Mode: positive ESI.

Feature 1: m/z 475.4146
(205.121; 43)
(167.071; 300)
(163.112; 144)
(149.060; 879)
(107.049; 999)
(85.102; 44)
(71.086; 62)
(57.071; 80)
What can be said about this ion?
Likely octadecyl 3-(3-tert-butyl-4-hydroxyphenyl)propanoate, CCCCCCCCCCCCCCCCCCOC(=O)CCc1ccc(O)c(C(C)(C)C)c1 or a close isomer (C31H54O3, [M+H]+). Observed at 2267 s.
Candidates for C31H54O3 [M+H]+, with the chance of each: octadecyl 3-(3-tert-butyl-4-hydroxyphenyl)propanoate, CCCCCCCCCCCCCCCCCCOC(=O)CCc1ccc(O)c(C(C)(C)C)c1 71%; tetradecyl 3-(3,5-ditert-butyl-4-hydroxyphenyl)propanoate, CCCCCCCCCCCCCCOC(=O)CCc1cc(C(C)(C)C)c(O)c(C(C)(C)C)c1 4%; other 25%
Assigned peaks: 57.071 = C4H9+; 71.086 = C5H11+; 85.102 = C6H13+; 107.049 = C7H7O+; 149.060 = C9H9O2+; 163.112 = C11H15O+; 167.071 = C9H11O3+

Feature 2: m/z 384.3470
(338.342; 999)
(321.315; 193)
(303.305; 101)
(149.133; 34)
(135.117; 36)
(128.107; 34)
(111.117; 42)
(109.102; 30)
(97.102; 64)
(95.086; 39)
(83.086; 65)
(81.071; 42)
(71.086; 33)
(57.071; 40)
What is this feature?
The ion is C23H46NO3+. Observed at 2264 s.

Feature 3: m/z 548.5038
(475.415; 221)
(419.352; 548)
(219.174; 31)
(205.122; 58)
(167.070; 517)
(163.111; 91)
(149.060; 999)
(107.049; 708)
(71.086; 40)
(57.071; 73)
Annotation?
Likely Irganox 1076, CCCCCCCCCCCCCCCCCCOC(=O)CCc1cc(C(C)(C)C)c(O)c(C(C)(C)C)c1 or a close isomer (C35H62O3, [M+NH4]+). Class: Fatty Acyls. Observed at 2261 s.
Candidates for C35H62O3 [M+NH4]+, with the chance of each: Irganox 1076, CCCCCCCCCCCCCCCCCCOC(=O)CCc1cc(C(C)(C)C)c(O)c(C(C)(C)C)c1 73%; octadecyl 3-(2,3-ditert-butyl-4-hydroxyphenyl)propanoate, CCCCCCCCCCCCCCCCCCOC(=O)CCc1ccc(O)c(C(C)(C)C)c1C(C)(C)C 5%; other 22%
Assigned peaks: 57.071 = C4H9+; 107.049 = C7H7O+; 149.060 = C9H9O2+; 167.070 = C9H11O3+; 205.122 = C13H17O2+

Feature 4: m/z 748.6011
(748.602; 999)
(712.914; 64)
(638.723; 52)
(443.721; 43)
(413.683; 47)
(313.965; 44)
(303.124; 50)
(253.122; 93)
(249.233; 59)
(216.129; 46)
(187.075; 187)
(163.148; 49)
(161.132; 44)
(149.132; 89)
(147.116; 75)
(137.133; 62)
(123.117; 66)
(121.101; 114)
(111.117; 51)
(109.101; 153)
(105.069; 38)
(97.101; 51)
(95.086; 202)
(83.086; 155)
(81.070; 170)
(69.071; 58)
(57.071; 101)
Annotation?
Small ions: 137.133 C10H17+, 121.101 C9H13+, 111.117 C8H15+, 109.101 C8H13+, 97.101 C7H13+, 95.086 C7H11+, 83.086 C6H11+, 81.070 C6H9+, 69.071 C5H9+. No confident formula. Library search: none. Observed at 2258 s.

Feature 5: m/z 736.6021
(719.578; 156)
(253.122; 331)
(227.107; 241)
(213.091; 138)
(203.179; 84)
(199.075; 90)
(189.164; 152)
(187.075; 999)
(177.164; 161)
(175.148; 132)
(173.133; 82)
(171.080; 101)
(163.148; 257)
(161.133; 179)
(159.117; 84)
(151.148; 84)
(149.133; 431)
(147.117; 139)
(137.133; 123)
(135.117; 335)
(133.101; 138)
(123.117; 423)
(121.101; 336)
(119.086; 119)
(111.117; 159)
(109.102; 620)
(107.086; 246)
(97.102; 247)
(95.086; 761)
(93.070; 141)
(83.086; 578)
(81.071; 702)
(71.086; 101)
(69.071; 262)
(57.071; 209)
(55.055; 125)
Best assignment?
Ion C51H78NO2+, likely [M+NH4]+ of C51H74O2; structure open. Class: Prenol lipids. Observed at 2257 s.
Candidates for C51H74O2 [M+NH4]+, with the chance of each: Menaquinone MK-8(VIII-H2), CC(=CCCC(C)=CCCC(C)=CCCC(C)=CCC1=C(C)C(=O)c2ccccc2C1=O)CCC=C(C)CCC=C(C)CCC=C(C)CCCC(C)C 13%; CC(=CCCC(C)=CCCC(C)CCCC(C)=CCC1=C(C)C(=O)c2ccccc2C1=O)CCC=C(C)CCC=C(C)CCC1C(C)=CCCC1(C)C 4%; other 83%
Assigned peaks: 55.055 = C4H7+; 57.071 = C4H9+; 69.071 = C5H9+; 71.086 = C5H11+; 81.071 = C6H9+; 83.086 = C6H11+; 93.070 = C7H9+; 95.086 = C7H11+; 97.102 = C7H13+; 107.086 = C8H11+; 109.102 = C8H13+; 111.117 = C8H15+; 119.086 = C9H11+; 121.101 = C9H13+; 123.117 = C9H15+; 133.101 = C10H13+; 135.117 = C10H15+; 137.133 = C10H17+; 147.117 = C11H15+; 149.133 = C11H17+; 151.148 = C11H19+; 159.117 = C12H15+; 161.133 = C12H17+; 163.148 = C12H19+; 171.080 = C12H11O+; 173.133 = C13H17+; 175.148 = C13H19+; 177.164 = C13H21+; 187.075 = C12H11O2+; 189.164 = C14H21+; 213.091 = C14H13O2+; 719.578 = C51H75O2+ (loss of NH3)

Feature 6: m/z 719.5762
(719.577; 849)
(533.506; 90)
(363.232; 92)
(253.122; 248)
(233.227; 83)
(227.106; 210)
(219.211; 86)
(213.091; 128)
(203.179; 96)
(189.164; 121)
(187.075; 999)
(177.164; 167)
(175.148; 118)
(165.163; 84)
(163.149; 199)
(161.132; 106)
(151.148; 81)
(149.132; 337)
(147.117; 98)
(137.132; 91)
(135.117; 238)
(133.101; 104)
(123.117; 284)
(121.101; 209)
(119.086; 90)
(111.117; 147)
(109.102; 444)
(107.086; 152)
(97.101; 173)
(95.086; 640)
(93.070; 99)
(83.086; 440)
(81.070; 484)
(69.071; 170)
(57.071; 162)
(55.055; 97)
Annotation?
Ion C51H75O2+, likely [M+H]+ of C51H74O2; structure open. Observed at 2258 s.
Candidates for C51H74O2 [M+H]+, with the chance of each: Dihydromenaquinone-8, CC(C)=CCCC(C)=CCCC(C)=CCCC(C)=CCCC(C)=CCCC(C)=CCCC(C)CCCC(C)=CCC1=C(C)C(=O)c2ccccc2C1=O 26%; CC(=CCCC(C)=CCCC(C)CCCC(C)=CCC1=C(C)C(=O)c2ccccc2C1=O)CCC=C(C)CCC=C(C)CCC1C(C)=CCCC1(C)C 7%; CCC(C)=CCCC(C)=CCCC(C)=CCCC(C)=CCCC(C)=CCCC(C)=CCC(C)CCCC(C)=CCC1=C(C)C(=O)c2ccccc2C1=O 4%; other 63%
Assigned peaks: 55.055 = C4H7+; 57.071 = C4H9+; 69.071 = C5H9+; 81.070 = C6H9+; 83.086 = C6H11+; 93.070 = C7H9+; 95.086 = C7H11+; 97.101 = C7H13+; 107.086 = C8H11+; 109.102 = C8H13+; 111.117 = C8H15+; 119.086 = C9H11+; 121.101 = C9H13+; 123.117 = C9H15+; 133.101 = C10H13+; 135.117 = C10H15+; 137.132 = C10H17+; 147.117 = C11H15+; 149.132 = C11H17+; 161.132 = C12H17+; 163.149 = C12H19+; 177.164 = C13H21+; 187.075 = C12H11O2+; 219.211 = C16H27+; 233.227 = C17H29+; 719.577 = C51H75O2+ (precursor)

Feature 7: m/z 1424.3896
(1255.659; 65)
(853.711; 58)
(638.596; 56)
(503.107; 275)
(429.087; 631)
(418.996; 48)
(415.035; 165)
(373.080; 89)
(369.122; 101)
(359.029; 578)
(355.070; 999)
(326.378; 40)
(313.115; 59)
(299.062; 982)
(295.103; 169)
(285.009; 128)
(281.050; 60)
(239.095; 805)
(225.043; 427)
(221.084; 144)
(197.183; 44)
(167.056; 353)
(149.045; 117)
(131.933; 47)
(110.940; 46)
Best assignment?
Likely siloxane background ion. Observed at 2258 s.

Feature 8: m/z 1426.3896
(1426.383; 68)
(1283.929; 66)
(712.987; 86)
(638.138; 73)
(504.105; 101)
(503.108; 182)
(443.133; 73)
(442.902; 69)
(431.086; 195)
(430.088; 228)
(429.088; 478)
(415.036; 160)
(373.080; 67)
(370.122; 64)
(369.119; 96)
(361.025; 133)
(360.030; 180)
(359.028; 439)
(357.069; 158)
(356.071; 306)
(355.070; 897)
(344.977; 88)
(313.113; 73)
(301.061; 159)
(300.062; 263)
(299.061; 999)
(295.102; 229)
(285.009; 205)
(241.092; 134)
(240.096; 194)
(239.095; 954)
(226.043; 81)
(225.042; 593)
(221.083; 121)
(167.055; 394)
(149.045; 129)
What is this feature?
Likely siloxane background ion. Observed at 2256 s.

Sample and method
Sample origin: Natronolimnobius innermongolicus
Mass spectrometer: Q Exactive
Strain: JCM 12255
Material: archaeal cells, intact polar lipids
Study: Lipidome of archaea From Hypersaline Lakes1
Keywords: hypersaline lakes, lipids, archaea, sulfur-respiring haloarchaea
